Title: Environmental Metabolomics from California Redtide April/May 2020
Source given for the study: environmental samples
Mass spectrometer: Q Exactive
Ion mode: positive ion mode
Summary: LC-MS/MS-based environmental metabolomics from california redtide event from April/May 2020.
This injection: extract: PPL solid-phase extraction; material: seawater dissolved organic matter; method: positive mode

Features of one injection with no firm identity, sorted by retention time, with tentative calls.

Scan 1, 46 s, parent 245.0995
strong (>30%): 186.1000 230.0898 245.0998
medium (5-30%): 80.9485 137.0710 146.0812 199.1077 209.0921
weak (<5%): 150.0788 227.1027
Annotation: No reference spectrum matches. Formula: undetermined. Low-mass fragments fit 137.0710 C7H9N2O+.

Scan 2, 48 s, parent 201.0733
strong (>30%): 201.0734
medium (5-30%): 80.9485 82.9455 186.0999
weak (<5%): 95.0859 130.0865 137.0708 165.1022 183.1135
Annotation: Best ion formula, uncertain: C7H14NaO5+. Another ion of the same compound would help confirm this.

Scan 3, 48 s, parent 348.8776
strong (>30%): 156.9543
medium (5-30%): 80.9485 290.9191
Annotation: Likely inorganic or metal-containing ion. Confidence 0.80.

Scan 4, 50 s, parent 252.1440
strong (>30%): 104.1074 [C5H14NO+ (C5H8O5 lost)] 252.1438 [C10H22NO6+ precursor]
medium (5-30%): 132.1020 [C6H14NO2+ (C4H8O4 lost)] 136.0619 192.1019
Annotation: Likely formula C10H22NO6 ([M]+, ion C10H22NO6+). Confidence 0.79.
Ranked candidates for C10H22NO6 [M]+: C[N+](C)(C)CCOC(=O)C(O)C(O)C(O)CO (in silico): 0.20 | other: 0.80

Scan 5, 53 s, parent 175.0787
strong (>30%): 113.0600 [C6H9O2+ (C2H6S lost)] 175.0786 [C8H15O2S+ precursor]
medium (5-30%): 81.0341 [C5H5O+ (C3H10OS lost)] 85.0653 [C5H9O+ (C3H6OS lost)] 95.0496 [C6H7O+ (C2H8OS lost)] 104.0710 127.0755 [C7H11O2+ (CH4S lost)] 143.0525 [C7H11OS+ (CH4O lost)]
weak (<5%): 101.0424 [C5H9S+ (C3H6O2 lost)] 115.0579 [C6H11S+ (C2H4O2 lost)]
Annotation: Best ion formula, uncertain: C8H15O2S+. Confidence 0.53.

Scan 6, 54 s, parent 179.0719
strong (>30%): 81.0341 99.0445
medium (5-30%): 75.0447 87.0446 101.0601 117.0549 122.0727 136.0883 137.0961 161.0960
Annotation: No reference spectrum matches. Formula: undetermined. Low-mass fragments fit 117.0549 C5H9O3+, 101.0601 C5H9O2+, 99.0445 C5H7O2+, 87.0446 C4H7O2+.

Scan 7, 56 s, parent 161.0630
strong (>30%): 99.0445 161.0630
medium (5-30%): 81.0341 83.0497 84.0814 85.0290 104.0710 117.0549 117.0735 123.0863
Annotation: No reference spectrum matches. Formula: undetermined. Low-mass fragments fit 99.0445 C5H7O2+, 85.0290 C4H5O2+, 83.0497 C5H7O+.

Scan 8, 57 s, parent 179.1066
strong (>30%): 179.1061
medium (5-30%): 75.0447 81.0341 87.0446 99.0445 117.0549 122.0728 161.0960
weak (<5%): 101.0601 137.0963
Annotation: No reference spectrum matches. Formula: undetermined. Mass differences fit H2O to 161.0960, C2H2O to 137.0963, C6H6 to 101.0601. Low-mass fragments fit 161.0960 C11H13O+, 137.0963 C9H13O+, 101.0601 C5H9O2+, 99.0445 C5H7O2+, 87.0446 C4H7O2+.

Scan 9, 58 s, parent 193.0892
strong (>30%): 131.0704 [C6H11O3+ (C2H6S lost)] 135.0805
medium (5-30%): 75.0447 [C3H7O2+ (C5H10OS lost)] 89.0239 [C3H5O3+ (C5H12S lost)] 99.0446 [C5H7O2+ (C3H10OS lost)] 103.0394 [C4H7O3+ (C4H10S lost)] 113.0599 [C6H9O2+ (C2H8OS lost)] 147.0804 178.0987
weak (<5%): 162.1040
Annotation: Best ion formula, uncertain: C8H17O3S+. This spectrum alone may not be enough to confirm it. Confidence 0.70.

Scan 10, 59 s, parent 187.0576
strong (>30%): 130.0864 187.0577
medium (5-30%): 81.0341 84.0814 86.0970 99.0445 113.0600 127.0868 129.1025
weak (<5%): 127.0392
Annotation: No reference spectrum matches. Formula: undetermined.

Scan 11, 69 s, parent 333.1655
strong (>30%): 261.1081 [C10H17N2O6+ (C4H8O lost)]
medium (5-30%): 202.0949 246.0846 301.1394 [C13H21N2O6+ (CH4O lost)] 333.1645 [C14H25N2O7+ precursor]
weak (<5%): 213.0869 [C9H13N2O4+ (C5H12O3 lost)]
Annotation: Best ion formula, uncertain: C14H25N2O7+. Another ion of the same compound would help confirm this. Confidence 0.73.

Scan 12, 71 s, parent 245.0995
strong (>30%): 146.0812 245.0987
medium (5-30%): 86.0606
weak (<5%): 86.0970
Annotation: Best ion formula, uncertain: C9H18NaO6+. This scan alone may not settle the call. Some main peaks are unassigned, so the spectrum may be mixed.

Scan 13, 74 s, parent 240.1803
strong (>30%): 89.0602 [C4H9O2+ (C6H17NO3 lost)] 133.0860 195.1228 [C8H19O5+ (C2H7N lost)]
medium (5-30%): 90.0636 99.0445 [C5H7O2+ (C5H19NO3 lost)] 127.0392 151.0965 [C6H15O4+ from *OCCOCCOCCO] 177.1123 [C8H17O4+ (C2H9NO lost)]
weak (<5%): 107.0706 [C4H11O3+ from *OCCOCCO] 159.0652
Annotation: Likely 3,6,9,12-Tetraoxatetradecan-1-ol, CCOCCOCCOCCOCCO (C10H22O5, [M+NH4]+). Likely class: Organooxygen compounds. Confidence 0.71.
Ranked candidates for C10H22O5 [M+NH4]+: 3,6,9,12-Tetraoxatetradecan-1-ol, CCOCCOCCOCCOCCO: 0.71 | other: 0.29

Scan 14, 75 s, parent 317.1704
strong (>30%): 245.1131 [C10H17N2O5+ (C4H8O lost)]
medium (5-30%): 186.0999 230.0896 317.1688 [C14H25N2O6+ precursor]
Annotation: Likely formula C14H24N2O6 ([M+H]+, ion C14H25N2O6+). Likely class: Carboxylic acids and derivatives. Confidence 0.73.

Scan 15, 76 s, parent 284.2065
strong (>30%): 89.0602 [C4H9O2+ (C8H21NO4 lost)] 127.0391 [C6H7O3+ (C6H23NO3 lost)] 133.0860 239.1488 [C10H23O6+ (C2H7N lost)]
medium (5-30%): 95.0133 [C5H3O2+ (C7H27NO4 lost)] 103.0394 [C4H7O3+ (C8H23NO3 lost)] 126.0662 185.0446 199.0601 235.0809
Annotation: Likely formula C12H26O6 ([M+NH4]+, ion C12H30NO6+). Confidence 0.85.

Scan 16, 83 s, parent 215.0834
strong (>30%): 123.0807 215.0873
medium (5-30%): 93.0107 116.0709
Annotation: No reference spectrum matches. Candidate ion formulas, none certain: C11H16ClO2+ 0.13. Low-mass fragments fit 116.0709 C5H10NO2+.

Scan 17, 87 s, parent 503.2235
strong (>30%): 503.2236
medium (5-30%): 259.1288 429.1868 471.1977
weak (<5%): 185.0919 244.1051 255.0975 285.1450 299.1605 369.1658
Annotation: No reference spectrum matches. Candidate ion formulas, none certain: C22H35N2O11+ 0.62. Top candidate: [M+H]+ of C22H34N2O11. If C22H35N2O11+: main product ions: 471.1977 C21H31N2O10+, 429.1868 C19H29N2O9+, 369.1658 C17H25N2O7+, 299.1605 C14H23N2O5+, 285.1450 C13H21N2O5+, 259.1288 C11H19N2O5+, 255.0975 C11H15N2O5+, 185.0919 C8H13N2O3+. Mass differences fit CH4O to 471.1977.

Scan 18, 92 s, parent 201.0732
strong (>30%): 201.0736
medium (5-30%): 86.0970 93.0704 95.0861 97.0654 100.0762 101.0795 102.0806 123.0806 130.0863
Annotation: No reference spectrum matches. Formula: undetermined.

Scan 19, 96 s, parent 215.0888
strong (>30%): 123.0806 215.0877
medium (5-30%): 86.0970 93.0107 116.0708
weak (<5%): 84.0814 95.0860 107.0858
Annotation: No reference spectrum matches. Formula: undetermined.

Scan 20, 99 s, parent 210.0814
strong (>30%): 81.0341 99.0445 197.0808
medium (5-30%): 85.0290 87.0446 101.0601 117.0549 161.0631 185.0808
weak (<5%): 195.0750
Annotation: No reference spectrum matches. Formula: undetermined. Low-mass fragments fit 117.0549 C5H9O3+, 101.0601 C5H9O2+, 87.0446 C4H7O2+.

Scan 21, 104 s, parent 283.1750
strong (>30%): 89.0602 [C4H9O2+ from *CCOCCO] 133.0860
medium (5-30%): 110.0716 123.0807 136.0757 137.0460 147.0585 170.0927 177.1126 [C8H17O4+ from *CCOCCOCCOCCO] 283.1722 [C12H27O7+ precursor]
Annotation: Likely Hexaethylene glycol, OCCOCCOCCOCCOCCOCCO (C12H26O7, [M+H]+). Confidence 0.84.
Ranked candidates for C12H26O7 [M+H]+: Hexaethylene glycol, OCCOCCOCCOCCOCCOCCO: 0.84 | other: 0.16

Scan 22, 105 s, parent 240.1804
strong (>30%): 89.0602 [C4H9O2+ (C6H17NO3 lost)] 133.0860 195.1227 [C8H19O5+ (C2H7N lost)]
medium (5-30%): 90.0635 151.0965 [C6H15O4+ from *OCCOCCOCCO] 177.1122 [C8H17O4+ (C2H9NO lost)]
weak (<5%): 107.0706 [C4H11O3+ from *OCCOCCO] 134.0893
Annotation: Likely 3,6,9,12-Tetraoxatetradecan-1-ol, CCOCCOCCOCCOCCO (C10H22O5, [M+NH4]+). Confidence 0.73.
Ranked candidates for C10H22O5 [M+NH4]+: 3,6,9,12-Tetraoxatetradecan-1-ol, CCOCCOCCOCCOCCO: 0.73 | other: 0.27

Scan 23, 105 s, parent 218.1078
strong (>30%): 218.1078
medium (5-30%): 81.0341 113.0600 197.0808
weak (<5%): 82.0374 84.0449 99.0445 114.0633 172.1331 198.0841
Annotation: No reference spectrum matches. Formula: undetermined. Low-mass fragments fit 172.1331 C9H18NO2+, 84.0449 C4H6NO+.

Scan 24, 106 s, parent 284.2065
strong (>30%): 89.0602 [C4H9O2+ (C8H21NO4 lost)] 133.0860 239.1488 [C10H23O6+ (C2H7N lost)]
medium (5-30%): 121.0053 126.0663 177.1122
weak (<5%): 151.0964 [C6H15O4+ (C6H15NO2 lost)] 195.1228 [C8H19O5+ (C4H11NO lost)] 245.1129 262.1053
Annotation: Tentatively 3,6,9,12,15-Pentaoxaheptadecan-1-ol, CCOCCOCCOCCOCCOCCO (C12H26O6, [M+NH4]+). Confidence 0.53.
Ranked candidates for C12H26O6 [M+NH4]+: 3,6,9,12,15-Pentaoxaheptadecan-1-ol, CCOCCOCCOCCOCCOCCO: 0.53 | other: 0.47

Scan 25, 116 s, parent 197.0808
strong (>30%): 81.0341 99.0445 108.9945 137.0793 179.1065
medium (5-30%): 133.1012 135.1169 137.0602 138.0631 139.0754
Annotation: Composition C10H13O4+; not identified further.

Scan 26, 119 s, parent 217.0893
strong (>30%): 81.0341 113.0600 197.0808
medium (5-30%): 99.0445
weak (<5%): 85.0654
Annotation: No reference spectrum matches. Formula: undetermined. Low-mass fragments fit 113.0600 C6H9O2+, 99.0445 C5H7O2+.

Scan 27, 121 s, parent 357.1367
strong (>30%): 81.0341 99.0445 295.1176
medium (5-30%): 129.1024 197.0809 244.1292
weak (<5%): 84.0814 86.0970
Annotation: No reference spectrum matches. Formula: undetermined. Low-mass fragments fit 129.1024 C6H13N2O+, 99.0445 C5H7O2+.

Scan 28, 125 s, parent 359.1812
strong (>30%): 359.1813 [C16H27N2O7+ precursor]
medium (5-30%): 84.0814 [C5H10N+] 86.0970 [C5H12N+] 129.1024 [C6H13N2O+] 227.1390 [C11H19N2O3+ (C5H8O4 lost)] 271.1288 [C12H19N2O5+ (C4H8O2 lost)] 300.1679 [C14H24N2O5+•] 344.1580 [C15H24N2O7+•]
weak (<5%): 185.1648 [C10H21N2O+ (C6H6O6 lost)] 186.1000
Annotation: Likely formula C16H26N2O7 ([M+H]+, ion C16H27N2O7+). Confidence 0.72.

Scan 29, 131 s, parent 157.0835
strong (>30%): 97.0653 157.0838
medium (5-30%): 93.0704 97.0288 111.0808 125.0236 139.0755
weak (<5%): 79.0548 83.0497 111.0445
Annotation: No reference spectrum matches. Formula: undetermined. Low-mass fragments fit 111.0445 C6H7O2+, 97.0288 C5H5O2+.

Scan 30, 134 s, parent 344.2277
strong (>30%): 89.0603 [C4H9O2+ from *CCOCCO] 133.0861 327.2015 [C14H31O8+ (NH3 lost)]
medium (5-30%): 84.0814 86.0970 116.0710 177.1122 [C8H17O4+ from *CCOCCOCCOCCO] 195.1230 [C8H19O5+ from *OCCOCCOCCOCCO] 231.0977
weak (<5%): 129.1023
Annotation: Likely heptaethylene glycol, OCCOCCOCCOCCOCCOCCOCCO (C14H30O8, [M+NH4]+). Confidence 0.84.
Ranked candidates for C14H30O8 [M+NH4]+: heptaethylene glycol, OCCOCCOCCOCCOCCOCCOCCO: 0.84 | other: 0.16

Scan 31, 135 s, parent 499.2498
strong (>30%): 126.0551 [C6H8NO2+] 138.0550 [C7H8NO2+] 144.0656 [C6H10NO3+] 186.0761 [C8H12NO4+] 187.0601 [C8H11O5+] 204.0866 [C8H14NO5+]
medium (5-30%): 127.0391 [C6H7O3+] 168.0655 [C8H10NO3+] 236.1127 [C9H18NO6+] 422.1657 [C17H28NO11+ (C3H11NO lost)]
Annotation: Likely formula C20H35NO12 ([M+NH4]+, ion C20H39N2O12+). Confidence 0.82.

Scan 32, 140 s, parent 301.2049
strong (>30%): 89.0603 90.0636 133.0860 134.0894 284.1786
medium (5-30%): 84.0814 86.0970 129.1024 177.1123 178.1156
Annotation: Best ion formula, uncertain: C12H30NO7+. The selected precursor is its M+1 isotope peak.

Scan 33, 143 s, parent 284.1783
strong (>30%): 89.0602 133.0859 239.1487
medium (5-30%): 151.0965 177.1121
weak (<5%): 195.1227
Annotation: Tentatively Hexaethylene glycol, OCCOCCOCCOCCOCCOCCO (C12H26O7, [M+H]+). The selected precursor is its M+1 isotope peak. Confidence 0.51.

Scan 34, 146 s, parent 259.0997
strong (>30%): 81.0341 [C5H5O+ (C7H14O3S lost)] 99.0445 [C5H7O2+ (C7H12O2S lost)] 197.0808 [C10H13O4+ (C2H6S lost)]
medium (5-30%): 86.0970 146.0812 160.0968
weak (<5%): 84.0814
Annotation: Best ion formula, uncertain: C12H19O4S+. Another ion of the same compound would help confirm this. Confidence 0.78.
